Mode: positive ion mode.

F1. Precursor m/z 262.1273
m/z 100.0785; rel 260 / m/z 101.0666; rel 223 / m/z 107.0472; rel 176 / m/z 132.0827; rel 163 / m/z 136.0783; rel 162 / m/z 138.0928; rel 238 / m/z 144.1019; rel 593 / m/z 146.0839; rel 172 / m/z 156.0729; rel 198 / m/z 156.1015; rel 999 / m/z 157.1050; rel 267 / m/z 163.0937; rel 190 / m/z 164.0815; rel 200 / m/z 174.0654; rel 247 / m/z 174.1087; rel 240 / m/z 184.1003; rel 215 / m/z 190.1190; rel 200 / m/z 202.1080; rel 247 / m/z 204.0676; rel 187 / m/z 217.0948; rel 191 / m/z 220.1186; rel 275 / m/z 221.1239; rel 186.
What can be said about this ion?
Mass differences fit C2H4O2 to 202.1080. Tentative formulas, best first: C11H20NO6+ (41% of fragment height). The first would be C11H19NO6 as [M+H]+. If C11H20NO6+: main product ions: 220.1186 C9H18NO5+, 156.1015 C8H14NO2+, 144.1019 C7H14NO2+. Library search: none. RT = 85 s

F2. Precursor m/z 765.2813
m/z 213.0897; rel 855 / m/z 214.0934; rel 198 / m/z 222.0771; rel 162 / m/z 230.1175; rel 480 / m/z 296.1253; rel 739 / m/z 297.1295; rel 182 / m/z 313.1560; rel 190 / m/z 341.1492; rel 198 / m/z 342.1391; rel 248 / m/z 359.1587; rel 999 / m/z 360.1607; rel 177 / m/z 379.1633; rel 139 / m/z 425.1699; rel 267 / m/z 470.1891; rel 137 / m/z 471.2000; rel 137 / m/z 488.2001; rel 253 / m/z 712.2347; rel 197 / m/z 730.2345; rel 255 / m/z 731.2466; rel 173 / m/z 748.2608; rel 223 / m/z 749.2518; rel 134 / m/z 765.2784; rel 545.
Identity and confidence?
Main product ions: 359.1587 C19H23N2O5+, 230.1175 C14H16NO2+, 213.0897 C14H13O2+. Tentatively NCc1cc(COc2ccc(CCNC(=O)CCC(NC(=O)CCC(NC(=O)C(O)CC(C(=O)O)C(CCC(=O)O)C(=O)O)C(=O)O)C(=O)O)cc2)co1 or a related isomer (C34H44N4O16, [M+H]+). RT = 177 s.
Ranked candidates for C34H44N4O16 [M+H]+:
- NCc1cc(COc2ccc(CCNC(=O)CCC(NC(=O)CCC(NC(=O)C(O)CC(C(=O)O)C(CCC(=O)O)C(=O)O)C(=O)O)C(=O)O)cc2)co1, p=0.12
- something else, p=0.88

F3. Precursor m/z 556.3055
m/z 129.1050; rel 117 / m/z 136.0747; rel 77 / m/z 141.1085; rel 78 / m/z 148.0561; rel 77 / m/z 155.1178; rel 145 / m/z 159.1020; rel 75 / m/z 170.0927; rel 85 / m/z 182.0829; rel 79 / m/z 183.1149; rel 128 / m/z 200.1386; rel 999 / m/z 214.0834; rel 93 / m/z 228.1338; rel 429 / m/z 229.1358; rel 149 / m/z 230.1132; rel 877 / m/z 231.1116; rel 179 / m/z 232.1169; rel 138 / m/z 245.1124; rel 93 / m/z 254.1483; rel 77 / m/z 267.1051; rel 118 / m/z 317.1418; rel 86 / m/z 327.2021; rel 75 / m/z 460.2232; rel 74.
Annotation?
Ion C24H42N7O8+, likely [M+H]+ of C24H41N7O8; structure open. A better scan would help confirm this. RT = 157 s.
Ranked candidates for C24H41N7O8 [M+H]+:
- CCC(C)C(NC(=O)C(N)CC(N)=O)C(=O)NC(C(=O)N1CCCC1C(=O)NC(CC(N)=O)C(=O)O)C(C)C (in silico), p=0.11
- CC(C)CC(NC(=O)C(N)CC(N)=O)C(=O)NC(C(=O)N1CCCC1C(=O)NC(CC(N)=O)C(=O)O)C(C)C (in silico), p=0.04
- CC(NC(=O)CN)C(=O)NC(C(=O)NC(C(=O)N1CCCC1C(=O)NC(CC(N)=O)C(=O)O)C(C)C)C(C)C, p=0.03
- something else, p=0.82

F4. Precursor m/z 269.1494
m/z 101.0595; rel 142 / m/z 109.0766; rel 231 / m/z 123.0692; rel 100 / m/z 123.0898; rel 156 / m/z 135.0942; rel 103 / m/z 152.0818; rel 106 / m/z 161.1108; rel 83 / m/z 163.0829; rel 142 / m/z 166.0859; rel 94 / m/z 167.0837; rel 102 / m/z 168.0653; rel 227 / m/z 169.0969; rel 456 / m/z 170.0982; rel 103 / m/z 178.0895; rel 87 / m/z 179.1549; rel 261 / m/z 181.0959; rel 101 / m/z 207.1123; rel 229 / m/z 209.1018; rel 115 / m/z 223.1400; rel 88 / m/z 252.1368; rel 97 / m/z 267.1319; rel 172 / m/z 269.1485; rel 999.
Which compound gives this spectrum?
Best ion formula, uncertain: C13H21N2O4+. A better scan would help confirm this. RT = 34 s

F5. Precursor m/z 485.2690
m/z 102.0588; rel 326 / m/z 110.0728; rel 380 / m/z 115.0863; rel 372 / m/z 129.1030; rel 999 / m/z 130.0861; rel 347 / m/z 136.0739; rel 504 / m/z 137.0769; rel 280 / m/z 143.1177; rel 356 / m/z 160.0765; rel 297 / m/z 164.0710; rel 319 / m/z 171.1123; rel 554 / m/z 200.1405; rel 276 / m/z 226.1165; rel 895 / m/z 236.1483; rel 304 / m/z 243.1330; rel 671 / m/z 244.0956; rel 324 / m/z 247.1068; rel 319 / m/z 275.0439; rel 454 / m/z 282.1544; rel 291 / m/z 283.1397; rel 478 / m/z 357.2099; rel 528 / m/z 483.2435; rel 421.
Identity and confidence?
Low-mass fragments fit 129.1030 C6H13N2O+, 115.0863 C5H11N2O+. Tentative formulas, best first: C20H41N2O11+ (86% of fragment height). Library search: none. RT = 173 s

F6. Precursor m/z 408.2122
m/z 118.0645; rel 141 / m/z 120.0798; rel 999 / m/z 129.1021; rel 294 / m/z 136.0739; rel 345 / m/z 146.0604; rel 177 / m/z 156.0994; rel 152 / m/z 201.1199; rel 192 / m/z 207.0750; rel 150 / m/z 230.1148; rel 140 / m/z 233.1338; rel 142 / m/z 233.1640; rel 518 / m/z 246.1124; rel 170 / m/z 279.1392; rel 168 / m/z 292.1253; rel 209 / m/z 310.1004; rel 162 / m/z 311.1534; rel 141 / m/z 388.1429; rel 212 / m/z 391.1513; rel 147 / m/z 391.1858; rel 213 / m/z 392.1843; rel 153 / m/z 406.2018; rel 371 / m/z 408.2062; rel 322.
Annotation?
Mass differences fit NH3 to 391.1858. Assigned ions: 233.1640 C14H21N2O+, 120.0798 C8H10N+. Best ion formula, uncertain: C20H30N3O6+. RT = 160 s.
Ranked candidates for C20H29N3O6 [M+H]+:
- Phe-Leu-Glu, CC(C)CC(NC(=O)C(N)Cc1ccccc1)C(=O)NC(CCC(=O)O)C(=O)O, p=0.19
- Phe-Ile-Glu, CCC(C)C(NC(=O)C(N)Cc1ccccc1)C(=O)NC(CCC(=O)O)C(=O)O, p=0.05
- Phe-Glu-Leu, CC(C)CC(NC(=O)C(CCC(=O)O)NC(=O)C(N)Cc1ccccc1)C(=O)O, p=0.03
- something else, p=0.73

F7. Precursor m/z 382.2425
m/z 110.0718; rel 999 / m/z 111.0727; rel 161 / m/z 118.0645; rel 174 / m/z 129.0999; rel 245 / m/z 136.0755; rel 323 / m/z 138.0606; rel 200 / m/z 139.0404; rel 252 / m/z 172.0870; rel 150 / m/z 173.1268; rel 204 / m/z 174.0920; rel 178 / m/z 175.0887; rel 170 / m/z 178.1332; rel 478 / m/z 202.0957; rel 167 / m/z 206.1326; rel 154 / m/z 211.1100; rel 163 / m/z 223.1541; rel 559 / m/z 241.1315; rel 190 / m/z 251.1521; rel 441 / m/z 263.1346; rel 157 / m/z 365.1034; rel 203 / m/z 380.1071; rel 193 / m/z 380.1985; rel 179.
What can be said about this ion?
Low-mass fragments fit 118.0645 C8H8N+. Formula: undetermined. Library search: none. RT = 141 s

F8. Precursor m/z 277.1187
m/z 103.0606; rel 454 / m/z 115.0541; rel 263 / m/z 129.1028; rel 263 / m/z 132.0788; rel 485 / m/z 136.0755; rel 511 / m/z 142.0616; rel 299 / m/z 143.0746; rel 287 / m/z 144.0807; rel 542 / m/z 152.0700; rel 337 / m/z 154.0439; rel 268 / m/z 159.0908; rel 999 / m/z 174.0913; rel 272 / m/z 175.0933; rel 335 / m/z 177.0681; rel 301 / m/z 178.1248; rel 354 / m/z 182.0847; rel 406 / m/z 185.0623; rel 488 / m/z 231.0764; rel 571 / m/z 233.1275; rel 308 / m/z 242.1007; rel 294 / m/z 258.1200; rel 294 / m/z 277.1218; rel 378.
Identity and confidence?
Mass differences fit C2H6O to 231.0764. Best ion formula, uncertain: C14H17N2O4+. A better scan would help confirm this. RT = 65 s

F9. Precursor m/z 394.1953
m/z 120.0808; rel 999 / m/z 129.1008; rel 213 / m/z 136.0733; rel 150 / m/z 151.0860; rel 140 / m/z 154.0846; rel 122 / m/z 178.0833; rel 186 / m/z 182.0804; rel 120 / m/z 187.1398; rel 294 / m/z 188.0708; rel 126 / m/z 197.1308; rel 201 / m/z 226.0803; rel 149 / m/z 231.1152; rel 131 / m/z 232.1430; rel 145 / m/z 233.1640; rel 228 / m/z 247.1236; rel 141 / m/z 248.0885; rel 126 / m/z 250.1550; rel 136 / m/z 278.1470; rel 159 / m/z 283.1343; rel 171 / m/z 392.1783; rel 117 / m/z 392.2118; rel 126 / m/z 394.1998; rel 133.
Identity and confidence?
Mass differences fit C6H10O5 to 232.1430. Low-mass fragments fit 120.0808 C8H10N+. Often a marker: 120.0808 (phenylalanine immonium); isomers are possible. Tentative formulas, best first: C19H28N3O6+ (80% of fragment height). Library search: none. RT = 151 s

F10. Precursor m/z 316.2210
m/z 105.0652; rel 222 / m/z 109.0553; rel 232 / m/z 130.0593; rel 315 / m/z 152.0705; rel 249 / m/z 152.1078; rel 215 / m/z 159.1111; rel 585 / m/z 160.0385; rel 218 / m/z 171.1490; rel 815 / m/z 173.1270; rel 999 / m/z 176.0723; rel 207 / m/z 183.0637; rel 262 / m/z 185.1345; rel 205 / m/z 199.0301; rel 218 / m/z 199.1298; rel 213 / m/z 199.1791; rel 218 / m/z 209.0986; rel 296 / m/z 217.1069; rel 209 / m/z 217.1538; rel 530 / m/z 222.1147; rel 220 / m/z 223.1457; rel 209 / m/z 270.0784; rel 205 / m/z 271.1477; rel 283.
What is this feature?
Low-mass fragments fit 105.0652 C3H9N2O2+. Formula: undetermined. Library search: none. RT = 124 s

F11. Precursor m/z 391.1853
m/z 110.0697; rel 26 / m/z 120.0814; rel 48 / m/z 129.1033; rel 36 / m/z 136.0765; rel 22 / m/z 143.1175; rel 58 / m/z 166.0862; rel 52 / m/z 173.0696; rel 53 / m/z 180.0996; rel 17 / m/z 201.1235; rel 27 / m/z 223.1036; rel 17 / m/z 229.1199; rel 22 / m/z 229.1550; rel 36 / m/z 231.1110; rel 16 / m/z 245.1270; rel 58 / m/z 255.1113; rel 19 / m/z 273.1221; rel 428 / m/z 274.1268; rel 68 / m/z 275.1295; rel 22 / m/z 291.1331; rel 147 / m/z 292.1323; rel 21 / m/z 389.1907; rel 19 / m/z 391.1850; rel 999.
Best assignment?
Mass differences fit C6H10O4 to 245.1270. Low-mass fragments fit 136.0765 C8H10NO+, 120.0814 C8H10N+. Tentative formulas, best first: C20H27N2O6+ (85% of fragment height). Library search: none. RT = 192 s

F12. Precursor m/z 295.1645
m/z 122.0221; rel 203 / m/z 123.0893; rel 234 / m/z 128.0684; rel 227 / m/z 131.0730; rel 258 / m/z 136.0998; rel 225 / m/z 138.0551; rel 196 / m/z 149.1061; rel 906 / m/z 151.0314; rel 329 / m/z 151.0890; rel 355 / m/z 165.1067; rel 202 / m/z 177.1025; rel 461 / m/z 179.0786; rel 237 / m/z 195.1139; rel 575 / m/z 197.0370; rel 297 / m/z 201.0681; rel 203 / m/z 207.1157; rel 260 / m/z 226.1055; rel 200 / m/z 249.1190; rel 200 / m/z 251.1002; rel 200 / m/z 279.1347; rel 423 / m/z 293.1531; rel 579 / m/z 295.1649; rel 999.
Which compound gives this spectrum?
Mass differences fit C6H10O4 to 149.1061. Main product ions: 279.1347 C14H19N2O4+, 177.1025 C10H13N2O+, 149.1061 C9H13N2+. Best ion formula, uncertain: C15H23N2O4+. RT = 44 s

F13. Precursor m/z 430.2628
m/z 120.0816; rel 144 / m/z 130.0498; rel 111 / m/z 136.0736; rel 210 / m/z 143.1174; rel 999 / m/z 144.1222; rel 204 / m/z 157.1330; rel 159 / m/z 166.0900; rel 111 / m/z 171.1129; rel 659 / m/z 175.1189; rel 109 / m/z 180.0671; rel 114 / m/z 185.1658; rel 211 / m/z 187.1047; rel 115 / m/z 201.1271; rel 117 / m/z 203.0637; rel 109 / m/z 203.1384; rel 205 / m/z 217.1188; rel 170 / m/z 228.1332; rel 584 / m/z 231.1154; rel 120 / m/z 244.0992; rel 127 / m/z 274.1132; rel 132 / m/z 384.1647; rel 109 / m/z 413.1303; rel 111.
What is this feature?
Low-mass fragments fit 130.0498 C5H8NO3+, 120.0816 C8H10N+. Formula: undetermined. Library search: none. RT = 159 s

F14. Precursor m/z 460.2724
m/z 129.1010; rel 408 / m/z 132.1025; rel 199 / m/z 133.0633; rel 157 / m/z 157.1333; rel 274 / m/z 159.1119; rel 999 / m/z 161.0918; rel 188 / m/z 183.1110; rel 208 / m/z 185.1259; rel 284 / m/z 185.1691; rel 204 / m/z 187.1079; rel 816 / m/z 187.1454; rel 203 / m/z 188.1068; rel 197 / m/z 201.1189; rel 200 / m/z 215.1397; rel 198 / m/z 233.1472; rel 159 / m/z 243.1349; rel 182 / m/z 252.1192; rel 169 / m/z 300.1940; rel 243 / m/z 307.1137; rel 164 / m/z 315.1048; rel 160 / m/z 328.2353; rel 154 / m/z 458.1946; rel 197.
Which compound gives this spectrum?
Low-mass fragments fit 132.1025 C6H14NO2+. Formula: undetermined. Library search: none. RT = 152 s

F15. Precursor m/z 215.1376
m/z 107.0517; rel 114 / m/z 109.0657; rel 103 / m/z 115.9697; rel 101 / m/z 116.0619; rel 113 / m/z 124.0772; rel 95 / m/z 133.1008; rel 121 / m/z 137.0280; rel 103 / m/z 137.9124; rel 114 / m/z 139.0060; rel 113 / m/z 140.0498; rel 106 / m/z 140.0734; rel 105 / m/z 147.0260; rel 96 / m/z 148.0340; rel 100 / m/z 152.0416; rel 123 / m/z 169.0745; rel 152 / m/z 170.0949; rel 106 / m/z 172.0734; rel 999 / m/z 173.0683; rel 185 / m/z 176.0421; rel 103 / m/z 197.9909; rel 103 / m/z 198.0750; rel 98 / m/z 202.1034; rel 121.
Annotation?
Formula: undetermined. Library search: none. RT = 134 s

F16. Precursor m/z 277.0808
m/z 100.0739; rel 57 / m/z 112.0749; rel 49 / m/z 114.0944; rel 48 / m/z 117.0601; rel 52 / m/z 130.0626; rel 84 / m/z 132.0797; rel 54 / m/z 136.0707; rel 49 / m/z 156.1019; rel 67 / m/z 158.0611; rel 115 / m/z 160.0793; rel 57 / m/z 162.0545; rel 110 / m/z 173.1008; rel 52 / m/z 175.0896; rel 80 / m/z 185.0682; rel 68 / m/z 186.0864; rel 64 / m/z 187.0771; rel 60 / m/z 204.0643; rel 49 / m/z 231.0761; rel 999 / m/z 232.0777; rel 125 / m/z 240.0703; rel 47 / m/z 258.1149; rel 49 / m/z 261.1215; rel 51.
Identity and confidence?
Mass differences fit CH2O2 to 231.0761. Main product ions: 231.0761 C12H11N2O3+, 204.0643 C11H10NO3+, 162.0545 C9H8NO2+, 132.0797 C9H10N+. Best ion formula, uncertain: C13H13N2O5+. RT = 46 s

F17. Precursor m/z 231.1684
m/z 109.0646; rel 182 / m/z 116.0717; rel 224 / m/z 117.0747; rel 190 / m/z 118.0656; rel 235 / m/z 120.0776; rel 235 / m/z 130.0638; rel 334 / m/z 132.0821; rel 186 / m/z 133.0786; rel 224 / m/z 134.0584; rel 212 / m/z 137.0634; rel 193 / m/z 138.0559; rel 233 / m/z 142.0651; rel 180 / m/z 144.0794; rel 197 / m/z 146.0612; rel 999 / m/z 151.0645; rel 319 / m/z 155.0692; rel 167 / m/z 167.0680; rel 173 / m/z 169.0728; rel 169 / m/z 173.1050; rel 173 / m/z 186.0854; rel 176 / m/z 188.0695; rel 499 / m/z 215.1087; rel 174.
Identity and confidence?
Formula: undetermined. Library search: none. RT = 85 s

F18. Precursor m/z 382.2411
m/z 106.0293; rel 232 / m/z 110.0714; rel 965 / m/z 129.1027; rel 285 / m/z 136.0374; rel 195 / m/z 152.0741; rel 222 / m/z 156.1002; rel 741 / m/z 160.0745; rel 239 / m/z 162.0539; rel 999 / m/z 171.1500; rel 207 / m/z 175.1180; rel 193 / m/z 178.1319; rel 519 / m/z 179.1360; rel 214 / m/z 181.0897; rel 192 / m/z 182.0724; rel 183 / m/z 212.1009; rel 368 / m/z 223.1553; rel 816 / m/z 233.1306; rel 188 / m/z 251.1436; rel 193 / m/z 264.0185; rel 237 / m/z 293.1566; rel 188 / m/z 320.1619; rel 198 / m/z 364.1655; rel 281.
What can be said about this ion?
Low-mass fragments fit 171.1500 C9H19N2O+, 129.1027 C6H13N2O+. Formula: undetermined. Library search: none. RT = 112 s

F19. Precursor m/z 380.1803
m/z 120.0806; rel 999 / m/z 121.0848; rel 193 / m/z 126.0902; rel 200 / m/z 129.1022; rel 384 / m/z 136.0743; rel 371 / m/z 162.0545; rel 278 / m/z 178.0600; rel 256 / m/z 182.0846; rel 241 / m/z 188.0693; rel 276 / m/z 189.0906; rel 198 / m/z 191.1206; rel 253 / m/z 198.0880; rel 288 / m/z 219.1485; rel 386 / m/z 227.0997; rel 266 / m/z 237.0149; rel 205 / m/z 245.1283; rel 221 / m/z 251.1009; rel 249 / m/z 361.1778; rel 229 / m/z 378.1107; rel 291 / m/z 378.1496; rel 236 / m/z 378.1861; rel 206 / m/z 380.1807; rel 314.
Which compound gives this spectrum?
Low-mass fragments fit 120.0806 C8H10N+. Often a marker: 120.0806 (phenylalanine immonium); isomers are possible. Formula: undetermined. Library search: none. RT = 79 s

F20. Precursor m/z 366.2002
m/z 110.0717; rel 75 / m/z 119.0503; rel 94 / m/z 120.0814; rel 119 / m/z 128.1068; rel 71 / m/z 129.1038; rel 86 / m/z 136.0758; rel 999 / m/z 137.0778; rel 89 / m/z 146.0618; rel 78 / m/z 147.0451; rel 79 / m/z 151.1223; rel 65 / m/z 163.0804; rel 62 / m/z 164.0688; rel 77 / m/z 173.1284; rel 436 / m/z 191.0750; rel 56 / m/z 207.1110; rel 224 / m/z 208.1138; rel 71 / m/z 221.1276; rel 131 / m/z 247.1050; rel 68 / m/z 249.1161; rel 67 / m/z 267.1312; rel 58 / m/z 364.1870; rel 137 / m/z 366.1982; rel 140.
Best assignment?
Assigned ions: 221.1276 C12H17N2O2+, 207.1110 C11H15N2O2+, 173.1284 C8H17N2O2+, 136.0758 C8H10NO+, 120.0814 C8H10N+, 110.0717 C5H8N3+. Ion C18H28N3O5+, likely [M+H]+ of C18H27N3O5; structure open. RT = 178 s.
Ranked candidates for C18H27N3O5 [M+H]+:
- Tyr-Ala-Leu, CC(C)CC(NC(=O)C(C)NC(=O)C(N)Cc1ccc(O)cc1)C(=O)O, p=0.21
- Ala-Tyr-Leu, CC(C)CC(NC(=O)C(Cc1ccc(O)cc1)NC(=O)C(C)N)C(=O)O, p=0.08
- Tyr-Ala-Ile, CCC(C)C(NC(=O)C(C)NC(=O)C(N)Cc1ccc(O)cc1)C(=O)O, p=0.04
- Ala-Tyr-Ile, CCC(C)C(NC(=O)C(Cc1ccc(O)cc1)NC(=O)C(C)N)C(=O)O, p=0.04
- something else, p=0.63

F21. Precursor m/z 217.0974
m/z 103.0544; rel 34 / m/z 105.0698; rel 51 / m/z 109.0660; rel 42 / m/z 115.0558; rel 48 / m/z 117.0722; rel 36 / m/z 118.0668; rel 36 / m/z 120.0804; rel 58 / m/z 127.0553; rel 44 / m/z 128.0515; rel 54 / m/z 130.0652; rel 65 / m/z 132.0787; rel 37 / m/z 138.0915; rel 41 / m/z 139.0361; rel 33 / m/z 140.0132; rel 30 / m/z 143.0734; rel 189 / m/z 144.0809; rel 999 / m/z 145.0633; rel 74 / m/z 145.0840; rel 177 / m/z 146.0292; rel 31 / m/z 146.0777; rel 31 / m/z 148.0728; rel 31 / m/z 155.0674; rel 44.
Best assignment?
Peaks explained: 144.0809 C10H10N+, 130.0652 C9H8N+, 120.0804 C8H10N+. Best ion formula, uncertain: C12H13N2O2+. RT = 102 s

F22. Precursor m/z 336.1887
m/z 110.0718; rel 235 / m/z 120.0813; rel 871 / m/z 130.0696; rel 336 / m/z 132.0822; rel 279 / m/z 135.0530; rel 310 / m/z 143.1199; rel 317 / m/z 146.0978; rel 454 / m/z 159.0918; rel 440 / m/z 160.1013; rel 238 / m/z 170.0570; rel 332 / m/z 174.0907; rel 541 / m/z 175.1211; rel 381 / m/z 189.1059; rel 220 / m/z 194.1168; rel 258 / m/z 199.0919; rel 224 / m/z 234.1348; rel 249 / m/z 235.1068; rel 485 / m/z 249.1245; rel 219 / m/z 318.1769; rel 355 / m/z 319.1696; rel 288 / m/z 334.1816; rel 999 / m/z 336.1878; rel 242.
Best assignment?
Low-mass fragments fit 120.0813 C8H10N+. Often a marker: 120.0813 (phenylalanine immonium); isomers are possible. Formula: undetermined. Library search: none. RT = 189 s

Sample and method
Sample origin: Homo sapiens
Mass spectrometer: maXis
Sample: method: aqueous extract, maXis; material: gastrointestinal mucosal biopsy or stool
Title: Human dataset
Tags: Human, Gastrointestinal tract
Repository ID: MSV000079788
